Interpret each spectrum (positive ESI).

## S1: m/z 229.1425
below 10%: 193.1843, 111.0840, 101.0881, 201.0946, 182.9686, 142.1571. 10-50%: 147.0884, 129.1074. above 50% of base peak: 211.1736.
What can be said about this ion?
Ion formula probably C12H21O4+. This scan alone may not settle the call. Some main peaks are unassigned, so the spectrum may be mixed. Retention 408 s.

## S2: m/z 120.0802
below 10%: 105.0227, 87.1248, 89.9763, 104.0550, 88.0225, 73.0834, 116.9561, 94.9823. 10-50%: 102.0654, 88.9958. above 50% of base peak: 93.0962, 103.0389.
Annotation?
Ion formula probably C8H10N+. This scan alone may not settle the call. Some main peaks are unassigned, so the spectrum may be mixed. Retention 470 s.

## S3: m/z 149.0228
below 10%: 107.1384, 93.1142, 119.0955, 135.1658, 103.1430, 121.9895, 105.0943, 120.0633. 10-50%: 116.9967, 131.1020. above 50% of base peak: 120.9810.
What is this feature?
Likely inorganic or metal-containing ion. This scan alone may not settle the call. Retention 457 s.

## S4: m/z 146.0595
below 10%: 119.0570, 114.0448, 127.1441. 10-50%: 127.9990. above 50% of base peak: 118.0640 [C8H8N+ (loss of CO)].
What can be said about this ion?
Ion formula probably C9H8NO+. Retention 541 s.

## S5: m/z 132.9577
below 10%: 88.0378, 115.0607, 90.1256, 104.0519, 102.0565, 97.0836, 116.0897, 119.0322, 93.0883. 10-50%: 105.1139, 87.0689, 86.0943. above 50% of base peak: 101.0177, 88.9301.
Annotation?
Likely inorganic or metal-containing ion. This scan alone may not settle the call. Retention 552 s.

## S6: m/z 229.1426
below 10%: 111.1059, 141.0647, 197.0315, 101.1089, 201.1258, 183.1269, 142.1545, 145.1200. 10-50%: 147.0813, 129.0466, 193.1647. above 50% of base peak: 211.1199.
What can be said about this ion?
Ion formula probably C12H21O4+. This scan alone may not settle the call. Some main peaks are unassigned, so the spectrum may be mixed. Retention 470 s.

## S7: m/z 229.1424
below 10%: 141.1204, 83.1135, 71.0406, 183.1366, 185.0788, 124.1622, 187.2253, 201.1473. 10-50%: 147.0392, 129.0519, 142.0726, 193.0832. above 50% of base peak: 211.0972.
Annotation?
Ion formula probably C12H21O4+. This scan alone may not settle the call. Some main peaks are unassigned, so the spectrum may be mixed. Retention 296 s.

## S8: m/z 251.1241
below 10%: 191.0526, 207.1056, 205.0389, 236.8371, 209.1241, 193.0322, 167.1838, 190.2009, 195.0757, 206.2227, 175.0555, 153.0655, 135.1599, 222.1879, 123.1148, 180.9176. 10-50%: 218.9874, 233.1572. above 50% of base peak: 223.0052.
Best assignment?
Ion formula probably C12H20NaO4+. Another ion of the same compound would help confirm this. Some main peaks are unassigned, so the spectrum may be mixed. Retention 550 s.

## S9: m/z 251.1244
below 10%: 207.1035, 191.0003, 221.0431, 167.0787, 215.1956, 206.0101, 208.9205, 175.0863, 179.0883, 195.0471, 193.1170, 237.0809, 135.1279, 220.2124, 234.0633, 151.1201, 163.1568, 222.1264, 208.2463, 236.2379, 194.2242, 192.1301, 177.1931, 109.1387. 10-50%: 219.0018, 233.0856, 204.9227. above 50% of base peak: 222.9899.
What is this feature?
Ion formula probably C12H20NaO4+. Another ion of the same compound would help confirm this. Some main peaks are unassigned, so the spectrum may be mixed. Retention 515 s.

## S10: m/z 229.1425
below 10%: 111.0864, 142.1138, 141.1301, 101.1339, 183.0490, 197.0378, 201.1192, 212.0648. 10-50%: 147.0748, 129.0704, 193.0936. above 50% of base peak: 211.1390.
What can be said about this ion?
Ion formula probably C12H21O4+. This scan alone may not settle the call. Some main peaks are unassigned, so the spectrum may be mixed. Retention 357 s.

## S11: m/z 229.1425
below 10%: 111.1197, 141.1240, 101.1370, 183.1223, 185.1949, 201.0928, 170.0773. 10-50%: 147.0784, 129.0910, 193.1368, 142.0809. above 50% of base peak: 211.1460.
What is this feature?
Ion formula probably C12H21O4+. This scan alone may not settle the call. Some main peaks are unassigned, so the spectrum may be mixed. Retention 319 s.

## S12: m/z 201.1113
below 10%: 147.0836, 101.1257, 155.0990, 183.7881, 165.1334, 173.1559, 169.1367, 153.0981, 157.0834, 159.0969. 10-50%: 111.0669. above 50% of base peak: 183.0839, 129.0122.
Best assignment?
Ion formula probably C10H17O4+. This scan alone may not settle the call. Some main peaks are unassigned, so the spectrum may be mixed. Retention 319 s.

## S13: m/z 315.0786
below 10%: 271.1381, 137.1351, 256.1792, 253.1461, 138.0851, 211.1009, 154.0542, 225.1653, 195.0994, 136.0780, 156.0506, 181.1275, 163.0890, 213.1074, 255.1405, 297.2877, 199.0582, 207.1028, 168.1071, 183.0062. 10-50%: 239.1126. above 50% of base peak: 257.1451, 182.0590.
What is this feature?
Ion formula probably C10H16N2NaO8+. This scan alone may not settle the call. Some main peaks are unassigned, so the spectrum may be mixed. Retention 296 s.

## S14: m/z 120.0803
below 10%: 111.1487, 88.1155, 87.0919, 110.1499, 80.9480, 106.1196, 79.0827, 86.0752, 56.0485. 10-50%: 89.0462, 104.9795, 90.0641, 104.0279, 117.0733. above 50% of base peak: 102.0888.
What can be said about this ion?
Ion formula probably C8H10N+. This scan alone may not settle the call. Some main peaks are unassigned, so the spectrum may be mixed. Retention 507 s.

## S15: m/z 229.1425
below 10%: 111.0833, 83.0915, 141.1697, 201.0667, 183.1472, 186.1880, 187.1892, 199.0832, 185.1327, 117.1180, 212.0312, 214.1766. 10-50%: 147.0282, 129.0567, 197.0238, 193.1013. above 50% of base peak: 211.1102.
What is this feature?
Ion formula probably C12H21O4+. This scan alone may not settle the call. Some main peaks are unassigned, so the spectrum may be mixed. Retention 550 s.

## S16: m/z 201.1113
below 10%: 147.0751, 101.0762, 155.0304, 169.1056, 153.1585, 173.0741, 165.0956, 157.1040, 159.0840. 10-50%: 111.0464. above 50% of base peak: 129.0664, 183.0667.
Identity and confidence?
Ion formula probably C10H17O4+. This scan alone may not settle the call. Some main peaks are unassigned, so the spectrum may be mixed. Retention 364 s.

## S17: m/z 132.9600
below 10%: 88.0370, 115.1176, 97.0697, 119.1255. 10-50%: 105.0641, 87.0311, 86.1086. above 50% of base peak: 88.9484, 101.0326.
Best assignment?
Likely inorganic or metal-containing ion. This scan alone may not settle the call. Retention 569 s.

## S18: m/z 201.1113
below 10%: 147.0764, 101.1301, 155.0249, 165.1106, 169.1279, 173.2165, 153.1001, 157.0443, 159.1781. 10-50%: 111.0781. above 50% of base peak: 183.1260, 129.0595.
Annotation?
Ion formula probably C10H17O4+. This scan alone may not settle the call. Some main peaks are unassigned, so the spectrum may be mixed. Retention 408 s.

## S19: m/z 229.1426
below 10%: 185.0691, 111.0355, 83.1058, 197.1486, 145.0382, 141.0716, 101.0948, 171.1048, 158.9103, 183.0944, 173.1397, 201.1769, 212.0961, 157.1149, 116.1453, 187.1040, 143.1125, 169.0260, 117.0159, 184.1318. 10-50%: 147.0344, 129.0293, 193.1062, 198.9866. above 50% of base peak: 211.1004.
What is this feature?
Ion formula probably C12H21O4+. This scan alone may not settle the call. Some main peaks are unassigned, so the spectrum may be mixed. Retention 515 s.

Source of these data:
Species: Homo sapiens
Acquired on: LTQ Orbitrap Velos (Thermo Scientific)
Study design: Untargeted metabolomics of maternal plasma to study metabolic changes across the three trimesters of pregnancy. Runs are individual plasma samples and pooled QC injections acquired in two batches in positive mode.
Run details: material: maternal plasma
Study: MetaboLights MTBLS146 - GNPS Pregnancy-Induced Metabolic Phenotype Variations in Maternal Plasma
Keywords: Homo sapiens
Accession: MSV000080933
